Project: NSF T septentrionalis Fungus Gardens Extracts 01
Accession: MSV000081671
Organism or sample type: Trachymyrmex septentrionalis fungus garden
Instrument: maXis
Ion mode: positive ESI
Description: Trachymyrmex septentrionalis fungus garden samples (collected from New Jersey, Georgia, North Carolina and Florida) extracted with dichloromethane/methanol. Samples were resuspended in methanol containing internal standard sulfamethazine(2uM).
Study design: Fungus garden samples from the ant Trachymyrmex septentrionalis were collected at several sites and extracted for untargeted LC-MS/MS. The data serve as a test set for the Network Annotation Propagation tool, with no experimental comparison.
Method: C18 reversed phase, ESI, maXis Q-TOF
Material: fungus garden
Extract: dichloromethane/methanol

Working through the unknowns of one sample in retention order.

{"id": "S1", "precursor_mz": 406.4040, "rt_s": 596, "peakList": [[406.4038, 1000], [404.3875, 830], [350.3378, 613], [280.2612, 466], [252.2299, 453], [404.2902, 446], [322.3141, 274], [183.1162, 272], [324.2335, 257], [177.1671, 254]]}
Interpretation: Tentative composition C27H52NO+. This scan alone may not settle the call.

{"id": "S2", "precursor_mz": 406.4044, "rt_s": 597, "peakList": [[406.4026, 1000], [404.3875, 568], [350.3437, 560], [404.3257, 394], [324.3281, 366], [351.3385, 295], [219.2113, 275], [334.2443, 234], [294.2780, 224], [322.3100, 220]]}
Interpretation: Main product ions: 322.3100 C21H40NO+, 294.2780 C19H36NO+, 219.2113 C16H27+. Tentative composition C27H52NO+.

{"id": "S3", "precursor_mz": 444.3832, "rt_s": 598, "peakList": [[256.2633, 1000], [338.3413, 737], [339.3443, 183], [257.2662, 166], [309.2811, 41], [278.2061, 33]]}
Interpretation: Candidate ion formulas, none certain: C29H50NO2+ (score 0.81, explains 44%). If right, neutral C29H49NO2, [M+H]+.

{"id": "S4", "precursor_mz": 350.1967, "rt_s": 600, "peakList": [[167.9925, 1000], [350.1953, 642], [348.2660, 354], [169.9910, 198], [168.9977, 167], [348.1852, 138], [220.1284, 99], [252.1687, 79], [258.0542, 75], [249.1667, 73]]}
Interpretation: Tentative composition C20H32NS2+. This scan alone may not settle the call.

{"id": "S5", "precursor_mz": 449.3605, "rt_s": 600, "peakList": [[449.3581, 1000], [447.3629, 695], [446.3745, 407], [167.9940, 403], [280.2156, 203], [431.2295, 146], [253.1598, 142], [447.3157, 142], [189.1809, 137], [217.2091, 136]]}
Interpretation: Tentative composition C26H50NaO4+. Another ion of the same compound would help confirm this.

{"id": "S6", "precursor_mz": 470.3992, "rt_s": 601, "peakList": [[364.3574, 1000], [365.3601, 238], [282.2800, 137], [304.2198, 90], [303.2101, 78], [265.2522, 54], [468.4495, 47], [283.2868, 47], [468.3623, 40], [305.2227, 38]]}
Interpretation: Candidate ion formulas, none certain: C31H52NO2+ (score 0.56, explains 39%). If right, neutral C31H51NO2, [M+H]+.

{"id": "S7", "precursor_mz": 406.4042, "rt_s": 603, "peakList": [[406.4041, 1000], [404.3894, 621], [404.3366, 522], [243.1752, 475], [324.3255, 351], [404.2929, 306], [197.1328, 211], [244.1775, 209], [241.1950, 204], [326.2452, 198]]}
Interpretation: Tentative composition C27H52NO+.

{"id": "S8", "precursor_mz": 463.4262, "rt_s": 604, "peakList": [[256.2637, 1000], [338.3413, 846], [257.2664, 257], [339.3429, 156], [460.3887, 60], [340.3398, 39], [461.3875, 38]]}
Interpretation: Candidate ion formulas, none certain: C29H55N2O2+ (score 0.40, explains 41%).

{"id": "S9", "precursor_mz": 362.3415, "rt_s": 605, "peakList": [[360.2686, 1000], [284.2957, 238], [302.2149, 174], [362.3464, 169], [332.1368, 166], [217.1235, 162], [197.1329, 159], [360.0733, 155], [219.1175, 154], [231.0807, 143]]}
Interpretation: Losses from the precursor: C6H6 to 284.2957. Tentative composition C24H44NO+. Some main peaks are unassigned, so the spectrum may be mixed.

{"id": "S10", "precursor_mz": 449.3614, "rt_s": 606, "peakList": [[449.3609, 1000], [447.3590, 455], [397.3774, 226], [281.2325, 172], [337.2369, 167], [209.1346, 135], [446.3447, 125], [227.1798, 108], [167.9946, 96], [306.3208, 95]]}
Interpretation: Tentative composition C26H50NaO4+. Another ion of the same compound would help confirm this.

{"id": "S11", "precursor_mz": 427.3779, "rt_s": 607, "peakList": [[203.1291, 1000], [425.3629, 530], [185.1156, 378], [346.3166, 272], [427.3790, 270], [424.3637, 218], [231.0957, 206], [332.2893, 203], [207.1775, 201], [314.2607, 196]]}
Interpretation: The ion is C26H51O4+. This scan alone may not settle the call.

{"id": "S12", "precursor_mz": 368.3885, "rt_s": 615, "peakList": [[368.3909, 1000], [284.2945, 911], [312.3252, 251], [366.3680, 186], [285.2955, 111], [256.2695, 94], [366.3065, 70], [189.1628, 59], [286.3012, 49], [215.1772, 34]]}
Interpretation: Losses from the precursor: C4H8 to 312.3252. Candidate ion formulas, none certain: C24H50NO+ (score 0.54, explains 33%). If right, neutral C24H49NO, [M+H]+.

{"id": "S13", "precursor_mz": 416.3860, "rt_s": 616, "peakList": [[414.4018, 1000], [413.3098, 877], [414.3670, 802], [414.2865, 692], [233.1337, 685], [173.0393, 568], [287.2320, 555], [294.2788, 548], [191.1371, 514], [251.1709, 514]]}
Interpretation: The ion is C26H51NNaO+. Another ion of the same compound would help confirm this.

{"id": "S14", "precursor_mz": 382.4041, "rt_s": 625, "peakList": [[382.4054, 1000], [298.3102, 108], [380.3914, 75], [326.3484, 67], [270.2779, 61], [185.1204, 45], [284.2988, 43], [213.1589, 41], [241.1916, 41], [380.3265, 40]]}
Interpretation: Tentative composition C25H52NO+.

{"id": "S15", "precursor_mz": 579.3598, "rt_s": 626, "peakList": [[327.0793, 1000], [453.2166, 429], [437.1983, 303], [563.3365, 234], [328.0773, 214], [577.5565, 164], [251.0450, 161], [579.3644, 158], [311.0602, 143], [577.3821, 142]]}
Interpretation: Tentative composition C36H52O4P+.

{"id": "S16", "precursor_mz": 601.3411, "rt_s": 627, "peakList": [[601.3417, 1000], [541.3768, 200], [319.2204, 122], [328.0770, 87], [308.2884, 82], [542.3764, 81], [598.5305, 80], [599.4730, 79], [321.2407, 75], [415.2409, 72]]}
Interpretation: Tentative composition C36H51NaO4P+. Another ion of the same compound would help confirm this.

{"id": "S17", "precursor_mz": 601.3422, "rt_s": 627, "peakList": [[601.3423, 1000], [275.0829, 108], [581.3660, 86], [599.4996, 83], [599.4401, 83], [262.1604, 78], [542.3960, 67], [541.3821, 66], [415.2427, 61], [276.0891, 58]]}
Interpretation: The ion is C36H51NaO4P+. Another ion of the same compound would help confirm this.

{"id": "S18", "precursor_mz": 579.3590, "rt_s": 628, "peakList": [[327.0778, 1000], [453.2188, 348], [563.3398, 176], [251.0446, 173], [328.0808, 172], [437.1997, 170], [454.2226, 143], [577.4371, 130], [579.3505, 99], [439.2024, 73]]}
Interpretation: Main product ions: 453.2188 C27H34O4P+, 439.2024 C26H32O4P+, 327.0778 C18H16O4P+. Tentative composition C36H52O4P+.

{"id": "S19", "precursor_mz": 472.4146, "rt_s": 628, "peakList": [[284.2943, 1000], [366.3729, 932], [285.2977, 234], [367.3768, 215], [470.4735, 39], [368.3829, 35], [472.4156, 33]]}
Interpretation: Candidate ion formulas, none certain: C31H54NO2+ (score 0.61, explains 38%). If right, neutral C31H53NO2, [M+H]+. Assuming C31H54NO2+: fragment formulas: 366.3729 C24H48NO+, 284.2943 C18H38NO+.

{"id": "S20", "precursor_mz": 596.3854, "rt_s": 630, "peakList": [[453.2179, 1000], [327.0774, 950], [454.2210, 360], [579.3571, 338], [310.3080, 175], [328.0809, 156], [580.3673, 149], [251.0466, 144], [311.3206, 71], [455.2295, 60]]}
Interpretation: Losses from the precursor: NH3 to 579.3571. Likely formula C36H51O4P ([M+NH4]+, ion C36H55NO4P+).
Chance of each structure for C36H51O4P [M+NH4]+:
bis(4-nonylphenyl) phenyl phosphate, CCCCCCCCCc1ccc(OP(=O)(Oc2ccccc2)Oc2ccc(CCCCCCCCC)cc2)cc1, p=7%
bis(2-nonylphenyl) phenyl phosphate, CCCCCCCCCc1ccccc1OP(=O)(Oc1ccccc1)Oc1ccccc1CCCCCCCCC, p=7%
none of these, p=86%

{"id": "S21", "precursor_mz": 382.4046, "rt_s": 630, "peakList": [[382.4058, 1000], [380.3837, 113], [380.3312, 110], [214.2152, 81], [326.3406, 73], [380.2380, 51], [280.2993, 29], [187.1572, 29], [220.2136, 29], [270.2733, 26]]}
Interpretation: The ion is C25H52NO+. This scan alone may not settle the call.

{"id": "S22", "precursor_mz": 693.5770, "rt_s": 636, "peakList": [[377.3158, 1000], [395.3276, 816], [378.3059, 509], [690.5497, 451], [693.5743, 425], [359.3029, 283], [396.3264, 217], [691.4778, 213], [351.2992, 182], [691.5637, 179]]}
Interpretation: Tentative composition C41H77N2O6+. Another ion of the same compound would help confirm this.

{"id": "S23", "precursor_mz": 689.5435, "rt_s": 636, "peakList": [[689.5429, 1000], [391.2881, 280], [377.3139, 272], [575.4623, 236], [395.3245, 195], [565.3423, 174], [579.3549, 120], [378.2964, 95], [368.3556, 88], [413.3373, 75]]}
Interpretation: Tentative composition C39H74N2NaO6+. Another ion of the same compound would help confirm this.

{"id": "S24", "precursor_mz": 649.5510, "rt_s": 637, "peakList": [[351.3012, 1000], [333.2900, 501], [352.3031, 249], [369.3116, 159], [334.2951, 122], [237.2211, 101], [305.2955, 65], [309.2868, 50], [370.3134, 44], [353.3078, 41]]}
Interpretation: Likely formula C39H72N2O5 ([M+H]+, ion C39H73N2O5+).

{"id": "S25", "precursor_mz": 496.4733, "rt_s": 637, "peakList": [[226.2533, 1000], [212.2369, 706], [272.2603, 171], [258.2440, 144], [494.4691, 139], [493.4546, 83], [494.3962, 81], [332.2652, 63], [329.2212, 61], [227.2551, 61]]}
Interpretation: Candidate ion formulas, none certain: C31H62NO3+ (score 0.21, explains 32%).

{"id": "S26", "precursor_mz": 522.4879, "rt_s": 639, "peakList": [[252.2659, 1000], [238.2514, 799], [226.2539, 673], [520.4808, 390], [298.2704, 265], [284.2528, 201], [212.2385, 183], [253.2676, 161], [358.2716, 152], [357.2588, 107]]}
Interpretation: Tentative composition C33H64NO3+. This scan alone may not settle the call. Some main peaks are unassigned, so the spectrum may be mixed.

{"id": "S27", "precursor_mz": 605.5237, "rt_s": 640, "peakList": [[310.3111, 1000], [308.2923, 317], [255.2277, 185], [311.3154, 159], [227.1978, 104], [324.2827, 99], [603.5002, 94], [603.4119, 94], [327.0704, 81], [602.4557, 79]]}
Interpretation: Tentative composition C37H69N2O4+.

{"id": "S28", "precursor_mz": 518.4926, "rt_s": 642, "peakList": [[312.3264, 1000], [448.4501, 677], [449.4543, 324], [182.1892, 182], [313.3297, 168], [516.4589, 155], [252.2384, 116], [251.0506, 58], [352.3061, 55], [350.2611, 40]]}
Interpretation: Tentative composition C34H64NO2+. This scan alone may not settle the call.

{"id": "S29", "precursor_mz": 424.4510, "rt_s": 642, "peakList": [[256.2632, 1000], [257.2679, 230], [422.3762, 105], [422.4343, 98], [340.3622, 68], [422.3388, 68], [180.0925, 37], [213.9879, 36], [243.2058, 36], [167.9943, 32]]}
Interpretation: Likely formula C28H57NO ([M+H]+, ion C28H58NO+).
Chance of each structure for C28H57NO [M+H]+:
N-dodecylhexadecanamide, CCCCCCCCCCCCCCCC(=O)NCCCCCCCCCCCC, p=20%
none of these, p=80%

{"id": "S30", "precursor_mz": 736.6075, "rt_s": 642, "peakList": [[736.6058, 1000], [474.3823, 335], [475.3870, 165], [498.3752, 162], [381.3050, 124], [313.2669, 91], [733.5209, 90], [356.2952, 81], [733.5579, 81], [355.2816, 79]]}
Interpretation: Tentative composition C44H82NO7+. This scan alone may not settle the call.

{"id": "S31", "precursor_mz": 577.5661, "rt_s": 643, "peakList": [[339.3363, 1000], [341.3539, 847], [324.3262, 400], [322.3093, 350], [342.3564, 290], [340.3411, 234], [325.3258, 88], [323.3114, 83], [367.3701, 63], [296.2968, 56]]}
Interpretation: Main product ions: 341.3539 C21H45N2O+, 339.3363 C21H43N2O+, 324.3262 C21H42NO+. Likely formula C37H72N2O2 ([M+H]+, ion C37H73N2O2+).
Chance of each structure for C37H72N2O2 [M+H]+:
CCCCCCC=CCCCCCCCC(=O)NCCCCCNC(=O)CCCCCCCCCCCCCCC (in silico), p=21%
none of these, p=79%

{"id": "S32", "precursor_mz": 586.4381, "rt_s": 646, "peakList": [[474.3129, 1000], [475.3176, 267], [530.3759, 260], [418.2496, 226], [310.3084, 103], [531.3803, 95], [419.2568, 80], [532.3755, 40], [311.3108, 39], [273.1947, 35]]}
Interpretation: Losses from the precursor: C4H8 to 530.3759. Likely formula C36H60NO3P ([M+H]+, ion C36H61NO3P+). This scan alone may not settle the call.
Chance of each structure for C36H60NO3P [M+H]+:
CCCCN(CCCC)P(=O)(Oc1ccc(C(C)(C)C)cc1C(C)(C)C)Oc1ccc(C(C)(C)C)cc1C(C)(C)C (in silico), p=9%
CC(C)(C)c1cc(C(C)(C)C)c(OP(N)(=O)Oc2c(C(C)(C)C)cc(C(C)(C)C)cc2C(C)(C)C)c(C(C)(C)C)c1 (in silico), p=3%
none of these, p=88%

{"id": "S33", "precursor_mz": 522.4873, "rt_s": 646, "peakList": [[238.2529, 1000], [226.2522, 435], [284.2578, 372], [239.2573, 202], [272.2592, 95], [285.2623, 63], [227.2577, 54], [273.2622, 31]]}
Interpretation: Tentative composition C33H64NO3+. This scan alone may not settle the call.

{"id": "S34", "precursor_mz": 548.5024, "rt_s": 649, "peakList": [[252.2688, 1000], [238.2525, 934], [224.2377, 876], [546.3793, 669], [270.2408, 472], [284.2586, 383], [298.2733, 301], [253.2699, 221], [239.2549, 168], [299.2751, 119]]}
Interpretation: A weak lead: Cer 35:3;O2, C35H65NO3, [M+H]+. This scan alone may not settle the call.
